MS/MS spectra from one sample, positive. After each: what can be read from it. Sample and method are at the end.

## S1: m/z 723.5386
strong (>30%): 541.4766 146.9807 [C2H5NaO4P+] 86.0956 [C5H12N+] 665.4681
medium (5-30%): 540.4727 60.0802 [C3H10N+] 87.0990 71.0722 501.4846
weak (<5%): 147.9839 664.4658 280.2620 56.0490 67.0536
Assignment: The ion is C39H77N2NaO6P+. Estimated probability 0.95. Retention time: 16.1 min.

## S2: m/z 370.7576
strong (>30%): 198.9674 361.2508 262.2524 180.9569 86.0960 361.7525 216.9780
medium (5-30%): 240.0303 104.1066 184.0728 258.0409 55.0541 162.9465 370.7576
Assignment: Fragments with one fitting formula: 104.1066 C5H14NO+, 86.0960 C5H12N+, 55.0541 C4H7+. No confident formula. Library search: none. Retention time: 16.1 min.

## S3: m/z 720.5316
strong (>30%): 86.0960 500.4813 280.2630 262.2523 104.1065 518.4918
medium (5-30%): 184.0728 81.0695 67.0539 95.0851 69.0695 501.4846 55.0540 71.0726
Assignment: Fragments with one fitting formula: 104.1065 C5H14NO+, 95.0851 C7H11+, 86.0960 C5H12N+, 81.0695 C6H9+, 69.0695 C5H9+, 67.0539 C5H7+, 55.0540 C4H7+. No confident formula. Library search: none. Retention time: 16.1 min.

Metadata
Species: Homo sapiens
Instrument: Orbitrap Fusion Lumos
Preparation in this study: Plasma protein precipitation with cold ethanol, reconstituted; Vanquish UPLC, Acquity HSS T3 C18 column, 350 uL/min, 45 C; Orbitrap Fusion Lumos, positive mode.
Run details: method: C18 HSS T3, positive mode; extract: cold ethanol protein precipitation; group: suite 2 material C; material: plasma (NIST RM 8231 suite)
Project: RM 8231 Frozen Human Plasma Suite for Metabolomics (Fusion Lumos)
